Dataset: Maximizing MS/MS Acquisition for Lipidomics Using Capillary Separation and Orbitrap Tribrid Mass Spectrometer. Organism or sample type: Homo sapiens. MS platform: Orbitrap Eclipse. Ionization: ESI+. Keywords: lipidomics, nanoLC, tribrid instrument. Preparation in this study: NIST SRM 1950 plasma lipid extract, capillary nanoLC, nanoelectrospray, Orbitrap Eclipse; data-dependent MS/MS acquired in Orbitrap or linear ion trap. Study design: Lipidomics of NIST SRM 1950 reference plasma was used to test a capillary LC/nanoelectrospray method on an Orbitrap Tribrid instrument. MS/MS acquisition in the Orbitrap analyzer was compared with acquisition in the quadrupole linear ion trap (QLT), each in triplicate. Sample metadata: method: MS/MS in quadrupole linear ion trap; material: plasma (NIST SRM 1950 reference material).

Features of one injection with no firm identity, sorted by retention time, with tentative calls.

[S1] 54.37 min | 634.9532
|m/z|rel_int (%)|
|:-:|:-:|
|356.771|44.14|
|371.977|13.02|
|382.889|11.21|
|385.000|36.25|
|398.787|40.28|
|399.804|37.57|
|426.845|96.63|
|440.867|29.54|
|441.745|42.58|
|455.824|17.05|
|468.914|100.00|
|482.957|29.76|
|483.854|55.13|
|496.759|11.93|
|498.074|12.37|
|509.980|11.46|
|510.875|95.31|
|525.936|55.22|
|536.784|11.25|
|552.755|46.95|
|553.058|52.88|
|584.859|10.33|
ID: Likely inorganic or metal-containing ion.

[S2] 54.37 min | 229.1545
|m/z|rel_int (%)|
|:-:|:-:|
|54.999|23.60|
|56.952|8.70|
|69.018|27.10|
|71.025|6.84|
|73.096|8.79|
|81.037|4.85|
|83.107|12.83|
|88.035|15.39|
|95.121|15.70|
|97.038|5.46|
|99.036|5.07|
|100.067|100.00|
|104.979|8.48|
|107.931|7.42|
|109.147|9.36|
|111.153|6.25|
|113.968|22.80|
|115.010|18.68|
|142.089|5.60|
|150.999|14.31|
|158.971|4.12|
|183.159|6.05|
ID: Tentative composition C11H21N2O3+. A better scan would help confirm this. Much of the strong signal is not assigned to this ion.

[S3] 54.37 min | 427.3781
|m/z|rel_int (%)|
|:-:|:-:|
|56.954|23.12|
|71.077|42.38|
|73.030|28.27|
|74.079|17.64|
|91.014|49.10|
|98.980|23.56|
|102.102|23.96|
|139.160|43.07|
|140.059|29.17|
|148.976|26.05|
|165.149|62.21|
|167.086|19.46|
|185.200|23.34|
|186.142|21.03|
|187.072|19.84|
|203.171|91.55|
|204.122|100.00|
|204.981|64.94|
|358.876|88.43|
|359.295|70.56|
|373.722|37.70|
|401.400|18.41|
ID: Composition C26H51O4+; not identified further. A better scan would help confirm this. Much of the strong signal is not assigned to this ion.

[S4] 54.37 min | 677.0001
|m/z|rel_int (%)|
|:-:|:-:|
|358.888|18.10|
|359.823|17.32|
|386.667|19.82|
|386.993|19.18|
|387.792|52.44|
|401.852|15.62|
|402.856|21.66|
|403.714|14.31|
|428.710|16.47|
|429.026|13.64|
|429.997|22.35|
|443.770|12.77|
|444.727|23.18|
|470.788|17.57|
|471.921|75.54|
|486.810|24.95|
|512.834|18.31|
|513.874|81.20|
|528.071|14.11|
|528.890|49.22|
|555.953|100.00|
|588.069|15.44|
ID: Likely inorganic or metal-containing ion.

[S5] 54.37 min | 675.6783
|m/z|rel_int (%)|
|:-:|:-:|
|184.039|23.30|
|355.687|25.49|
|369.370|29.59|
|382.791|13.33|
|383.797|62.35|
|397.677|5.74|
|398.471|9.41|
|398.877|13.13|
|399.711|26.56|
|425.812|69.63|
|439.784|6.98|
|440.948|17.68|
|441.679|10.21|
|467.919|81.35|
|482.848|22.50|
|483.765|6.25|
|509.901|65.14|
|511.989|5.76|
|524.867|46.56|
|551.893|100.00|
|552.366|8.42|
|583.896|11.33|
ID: Likely inorganic or metal-containing ion.

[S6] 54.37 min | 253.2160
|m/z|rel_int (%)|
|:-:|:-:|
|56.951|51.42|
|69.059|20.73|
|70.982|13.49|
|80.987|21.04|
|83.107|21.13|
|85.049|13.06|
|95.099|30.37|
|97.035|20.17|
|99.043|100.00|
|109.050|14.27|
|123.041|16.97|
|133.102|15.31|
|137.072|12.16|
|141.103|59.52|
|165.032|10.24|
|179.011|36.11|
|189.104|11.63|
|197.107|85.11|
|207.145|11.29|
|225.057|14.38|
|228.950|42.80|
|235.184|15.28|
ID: Tentative composition C16H29O2+. Much of the strong signal is not assigned to this ion.

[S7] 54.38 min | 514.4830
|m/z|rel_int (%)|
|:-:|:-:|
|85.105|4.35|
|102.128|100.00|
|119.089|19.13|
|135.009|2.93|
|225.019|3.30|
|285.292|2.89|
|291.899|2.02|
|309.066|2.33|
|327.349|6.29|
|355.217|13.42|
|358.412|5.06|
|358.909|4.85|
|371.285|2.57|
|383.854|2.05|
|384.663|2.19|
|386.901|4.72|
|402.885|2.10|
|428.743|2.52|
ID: Tentative composition C31H64NO4+.
Assigned peaks: 102.128 C6H16N+

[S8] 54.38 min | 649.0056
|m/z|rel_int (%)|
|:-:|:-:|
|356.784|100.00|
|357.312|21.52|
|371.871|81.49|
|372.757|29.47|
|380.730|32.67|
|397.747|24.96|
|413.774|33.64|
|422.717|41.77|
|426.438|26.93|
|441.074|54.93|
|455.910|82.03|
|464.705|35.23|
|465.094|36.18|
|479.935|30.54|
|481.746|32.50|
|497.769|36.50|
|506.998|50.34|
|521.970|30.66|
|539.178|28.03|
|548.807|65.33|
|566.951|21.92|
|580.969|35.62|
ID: Likely inorganic or metal-containing ion.

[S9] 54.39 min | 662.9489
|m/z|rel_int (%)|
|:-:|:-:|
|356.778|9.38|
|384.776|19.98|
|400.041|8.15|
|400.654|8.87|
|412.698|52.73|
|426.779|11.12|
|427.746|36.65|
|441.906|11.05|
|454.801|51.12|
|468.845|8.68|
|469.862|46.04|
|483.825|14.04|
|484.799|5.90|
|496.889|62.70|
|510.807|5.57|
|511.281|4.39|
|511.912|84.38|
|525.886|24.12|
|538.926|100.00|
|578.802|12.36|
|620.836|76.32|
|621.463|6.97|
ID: Likely inorganic or metal-containing ion.

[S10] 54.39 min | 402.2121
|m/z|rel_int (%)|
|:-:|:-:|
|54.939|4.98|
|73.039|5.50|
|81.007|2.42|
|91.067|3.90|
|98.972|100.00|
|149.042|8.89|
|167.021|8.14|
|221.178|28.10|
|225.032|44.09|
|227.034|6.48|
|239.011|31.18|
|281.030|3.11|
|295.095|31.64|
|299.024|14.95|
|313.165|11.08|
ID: Likely siloxane background ion. A better scan would help confirm this.

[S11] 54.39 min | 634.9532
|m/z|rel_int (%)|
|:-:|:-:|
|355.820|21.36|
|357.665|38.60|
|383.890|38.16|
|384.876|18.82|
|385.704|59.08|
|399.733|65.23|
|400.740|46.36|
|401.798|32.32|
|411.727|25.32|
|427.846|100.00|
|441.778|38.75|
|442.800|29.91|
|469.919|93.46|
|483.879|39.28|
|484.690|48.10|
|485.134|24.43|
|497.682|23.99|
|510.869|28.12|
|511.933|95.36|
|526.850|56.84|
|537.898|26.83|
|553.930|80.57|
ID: Likely inorganic or metal-containing ion.

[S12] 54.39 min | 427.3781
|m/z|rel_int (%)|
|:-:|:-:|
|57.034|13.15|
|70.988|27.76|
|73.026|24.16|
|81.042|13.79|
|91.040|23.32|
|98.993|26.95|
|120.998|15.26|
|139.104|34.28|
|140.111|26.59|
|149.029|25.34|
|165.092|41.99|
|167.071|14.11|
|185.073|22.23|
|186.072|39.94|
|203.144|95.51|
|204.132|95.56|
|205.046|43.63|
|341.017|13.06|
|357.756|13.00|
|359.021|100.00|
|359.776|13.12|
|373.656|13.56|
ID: Composition C26H51O4+; not identified further. A better scan would help confirm this. Much of the strong signal is not assigned to this ion.

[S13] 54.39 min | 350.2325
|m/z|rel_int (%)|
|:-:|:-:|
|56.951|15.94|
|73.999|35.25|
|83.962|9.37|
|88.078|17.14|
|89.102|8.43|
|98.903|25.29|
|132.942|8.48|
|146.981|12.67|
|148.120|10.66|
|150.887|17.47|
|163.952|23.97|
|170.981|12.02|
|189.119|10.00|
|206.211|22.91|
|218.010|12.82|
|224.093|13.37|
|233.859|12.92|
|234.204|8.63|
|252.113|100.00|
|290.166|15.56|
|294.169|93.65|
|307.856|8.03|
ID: Tentative composition C20H32NO4+. Much of the strong signal is not assigned to this ion.

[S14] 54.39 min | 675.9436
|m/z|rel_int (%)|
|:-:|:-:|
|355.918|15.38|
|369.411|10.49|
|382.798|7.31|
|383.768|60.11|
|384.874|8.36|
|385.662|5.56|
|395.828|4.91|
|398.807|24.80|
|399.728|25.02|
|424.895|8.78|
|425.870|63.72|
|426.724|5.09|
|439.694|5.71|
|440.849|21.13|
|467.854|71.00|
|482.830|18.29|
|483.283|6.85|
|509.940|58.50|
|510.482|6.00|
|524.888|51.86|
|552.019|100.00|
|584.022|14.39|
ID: Likely inorganic or metal-containing ion.

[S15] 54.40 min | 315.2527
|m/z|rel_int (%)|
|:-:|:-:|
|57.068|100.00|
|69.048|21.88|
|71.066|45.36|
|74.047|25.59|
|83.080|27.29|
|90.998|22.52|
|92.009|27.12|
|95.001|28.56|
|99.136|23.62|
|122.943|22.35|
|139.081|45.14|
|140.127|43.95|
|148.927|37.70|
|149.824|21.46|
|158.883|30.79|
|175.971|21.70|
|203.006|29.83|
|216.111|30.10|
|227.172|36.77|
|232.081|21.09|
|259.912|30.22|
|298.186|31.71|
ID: Tentative composition C18H35O4+. A better scan would help confirm this. Much of the strong signal is not assigned to this ion.

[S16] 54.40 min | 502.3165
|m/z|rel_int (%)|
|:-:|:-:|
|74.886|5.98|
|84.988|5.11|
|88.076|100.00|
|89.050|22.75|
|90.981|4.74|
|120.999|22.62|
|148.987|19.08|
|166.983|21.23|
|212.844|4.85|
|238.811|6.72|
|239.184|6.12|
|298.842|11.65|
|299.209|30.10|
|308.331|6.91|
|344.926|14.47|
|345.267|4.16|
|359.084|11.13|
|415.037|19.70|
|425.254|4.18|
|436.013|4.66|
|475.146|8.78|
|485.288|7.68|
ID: Tentative composition C29H44NO6+. Much of the strong signal is not assigned to this ion.

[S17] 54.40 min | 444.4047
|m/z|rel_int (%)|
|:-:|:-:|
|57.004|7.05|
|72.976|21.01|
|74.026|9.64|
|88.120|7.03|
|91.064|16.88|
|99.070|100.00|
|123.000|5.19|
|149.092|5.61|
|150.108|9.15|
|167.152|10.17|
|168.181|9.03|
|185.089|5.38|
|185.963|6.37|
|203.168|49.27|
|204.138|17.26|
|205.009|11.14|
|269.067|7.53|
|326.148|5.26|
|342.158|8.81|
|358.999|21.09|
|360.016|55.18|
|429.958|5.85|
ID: Tentative composition C26H54NO4+. Much of the strong signal is not assigned to this ion.

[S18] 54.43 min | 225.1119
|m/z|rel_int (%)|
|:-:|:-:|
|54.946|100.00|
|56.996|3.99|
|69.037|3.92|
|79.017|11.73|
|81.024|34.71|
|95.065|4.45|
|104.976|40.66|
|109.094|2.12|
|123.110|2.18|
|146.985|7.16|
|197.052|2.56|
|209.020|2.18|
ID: Composition C12H17O4+; not identified further. A better scan would help confirm this. Much of the strong signal is not assigned to this ion.

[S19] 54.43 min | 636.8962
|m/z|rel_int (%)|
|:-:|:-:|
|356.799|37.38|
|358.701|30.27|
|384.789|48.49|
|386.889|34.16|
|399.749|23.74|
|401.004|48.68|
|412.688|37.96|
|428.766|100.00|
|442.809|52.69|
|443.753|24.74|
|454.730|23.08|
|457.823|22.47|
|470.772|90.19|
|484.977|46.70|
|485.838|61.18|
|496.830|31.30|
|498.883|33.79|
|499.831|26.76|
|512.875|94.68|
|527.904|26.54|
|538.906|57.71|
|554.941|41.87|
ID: Likely inorganic or metal-containing ion.

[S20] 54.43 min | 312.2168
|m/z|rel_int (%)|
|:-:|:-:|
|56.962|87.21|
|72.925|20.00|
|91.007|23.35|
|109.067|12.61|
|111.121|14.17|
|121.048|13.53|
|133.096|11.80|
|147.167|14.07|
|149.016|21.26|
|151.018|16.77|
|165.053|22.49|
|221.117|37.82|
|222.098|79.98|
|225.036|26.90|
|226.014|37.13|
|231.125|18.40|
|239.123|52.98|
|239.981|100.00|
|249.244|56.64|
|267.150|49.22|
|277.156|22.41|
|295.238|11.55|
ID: Tentative composition C17H30NO4+. Much of the strong signal is not assigned to this ion.

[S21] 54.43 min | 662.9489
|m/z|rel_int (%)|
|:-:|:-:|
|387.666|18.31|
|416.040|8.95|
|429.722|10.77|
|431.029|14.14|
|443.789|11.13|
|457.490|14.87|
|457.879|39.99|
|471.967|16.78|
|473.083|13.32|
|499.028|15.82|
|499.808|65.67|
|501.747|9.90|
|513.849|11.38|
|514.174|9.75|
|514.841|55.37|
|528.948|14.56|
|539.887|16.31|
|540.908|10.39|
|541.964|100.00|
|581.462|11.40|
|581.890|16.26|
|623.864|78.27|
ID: Likely inorganic or metal-containing ion.

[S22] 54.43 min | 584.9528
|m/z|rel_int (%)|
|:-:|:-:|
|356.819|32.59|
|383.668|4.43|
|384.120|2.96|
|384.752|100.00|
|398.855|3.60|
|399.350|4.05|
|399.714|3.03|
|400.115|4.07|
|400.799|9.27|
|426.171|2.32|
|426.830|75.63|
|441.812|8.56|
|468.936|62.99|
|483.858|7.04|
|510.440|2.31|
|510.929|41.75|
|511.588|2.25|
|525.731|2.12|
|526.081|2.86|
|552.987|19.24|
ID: Likely inorganic or metal-containing ion.
